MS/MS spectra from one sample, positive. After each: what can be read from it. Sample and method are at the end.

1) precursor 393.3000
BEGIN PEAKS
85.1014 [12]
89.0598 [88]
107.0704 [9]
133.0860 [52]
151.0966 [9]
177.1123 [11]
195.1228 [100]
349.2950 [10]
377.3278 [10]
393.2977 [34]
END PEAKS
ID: Best ion formula, uncertain: C22H42NaO4+. Another ion of the same compound would help confirm this. Elutes at 333 s.
Fragment ions: m/z 85.1014 C6H13+ | m/z 107.0704 C4H11O3+ | m/z 151.0966 C6H15O4+ | m/z 393.2977 C22H42NaO4+ (precursor)

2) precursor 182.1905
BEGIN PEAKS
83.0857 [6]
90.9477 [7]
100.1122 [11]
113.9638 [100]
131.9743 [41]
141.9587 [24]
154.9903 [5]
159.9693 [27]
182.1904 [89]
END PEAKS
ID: Composition C12H24N+; not identified further. Some main peaks are unassigned, so the spectrum may be mixed. Elutes at 334 s.

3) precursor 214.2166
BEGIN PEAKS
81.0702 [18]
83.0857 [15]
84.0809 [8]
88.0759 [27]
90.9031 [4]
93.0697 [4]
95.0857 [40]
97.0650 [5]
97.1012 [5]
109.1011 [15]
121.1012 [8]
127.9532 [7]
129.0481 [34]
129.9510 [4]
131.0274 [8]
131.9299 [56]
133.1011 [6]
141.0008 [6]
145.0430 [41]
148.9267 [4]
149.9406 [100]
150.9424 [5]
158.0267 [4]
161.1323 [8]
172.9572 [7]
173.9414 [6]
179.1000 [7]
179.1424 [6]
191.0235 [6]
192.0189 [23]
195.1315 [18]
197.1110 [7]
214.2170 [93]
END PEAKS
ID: Best ion formula, uncertain: C13H28NO+. Elutes at 335 s.

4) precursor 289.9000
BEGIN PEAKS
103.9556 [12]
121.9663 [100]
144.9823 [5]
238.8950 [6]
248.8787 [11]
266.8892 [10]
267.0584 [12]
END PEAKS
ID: Reads as inorganic or metal-containing ion. Elutes at 338 s.

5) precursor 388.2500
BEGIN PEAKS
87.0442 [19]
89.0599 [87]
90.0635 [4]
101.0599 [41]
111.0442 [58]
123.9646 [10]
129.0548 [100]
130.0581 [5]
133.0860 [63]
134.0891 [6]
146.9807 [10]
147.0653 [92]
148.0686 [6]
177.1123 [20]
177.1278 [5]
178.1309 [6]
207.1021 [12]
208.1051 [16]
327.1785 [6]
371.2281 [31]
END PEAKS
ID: Unknown. Elutes at 338 s.

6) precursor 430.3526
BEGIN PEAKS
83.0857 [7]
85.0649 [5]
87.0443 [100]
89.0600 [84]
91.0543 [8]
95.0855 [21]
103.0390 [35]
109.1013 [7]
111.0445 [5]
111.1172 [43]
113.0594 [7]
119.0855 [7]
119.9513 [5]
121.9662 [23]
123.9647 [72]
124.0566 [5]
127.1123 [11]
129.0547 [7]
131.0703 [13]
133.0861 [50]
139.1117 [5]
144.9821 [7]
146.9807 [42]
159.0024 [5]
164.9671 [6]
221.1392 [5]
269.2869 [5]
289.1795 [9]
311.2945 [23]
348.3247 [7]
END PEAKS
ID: Best ion formula, uncertain: C22H49NNaO5+. Another ion of the same compound would help confirm this. Elutes at 338 s.
Fragment ions: m/z 83.0857 C6H11+ | m/z 85.0649 C5H9O+ | m/z 87.0443 C4H7O2+ | m/z 91.0543 C7H7+ | m/z 95.0855 C7H11+ | m/z 103.0390 C4H7O3+ | m/z 109.1013 C8H13+ | m/z 111.0445 C6H7O2+ | m/z 111.1172 C8H15+ | m/z 113.0594 C6H9O2+ | m/z 119.0855 C9H11+ | m/z 127.1123 C8H15O+ | m/z 129.0547 C6H9O3+ | m/z 131.0703 C6H11O3+ | m/z 139.1117 C9H15O+ | m/z 311.2945 C20H39O2+

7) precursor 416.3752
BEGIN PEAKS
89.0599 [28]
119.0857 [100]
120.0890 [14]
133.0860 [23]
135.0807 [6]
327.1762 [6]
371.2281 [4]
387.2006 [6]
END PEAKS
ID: Not annotated. Elutes at 340 s.

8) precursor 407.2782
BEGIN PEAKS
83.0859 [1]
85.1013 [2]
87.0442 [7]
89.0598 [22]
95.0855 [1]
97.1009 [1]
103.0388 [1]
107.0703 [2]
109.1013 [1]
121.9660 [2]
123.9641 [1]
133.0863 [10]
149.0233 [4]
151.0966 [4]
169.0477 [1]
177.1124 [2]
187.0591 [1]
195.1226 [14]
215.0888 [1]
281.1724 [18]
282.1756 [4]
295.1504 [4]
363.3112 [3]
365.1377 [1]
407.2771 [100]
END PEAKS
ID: Ion C22H40NaO5+, likely [M+Na]+ of C22H40O5; structure open. Another ion of the same compound would help confirm this. Elutes at 336 s.
Fragment ions: m/z 83.0859 C6H11+ | m/z 85.1013 C6H13+ | m/z 87.0442 C4H7O2+ | m/z 95.0855 C7H11+ | m/z 97.1009 C7H13+ | m/z 103.0388 C4H7O3+ | m/z 107.0703 C4H11O3+ | m/z 109.1013 C8H13+ | m/z 151.0966 C6H15O4+ | m/z 169.0477 C6H10NaO4+ | m/z 187.0591 C8H11O5+ | m/z 195.1226 C8H19O5+ | m/z 215.0888 C8H16NaO5+ | m/z 281.1724 C14H26NaO4+ | m/z 295.1504 C14H24NaO5+ | m/z 407.2771 C22H40NaO5+ (precursor)

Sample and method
Instrument: Q Exactive
Run type: blank
Study: ONR RatStudy
MassIVE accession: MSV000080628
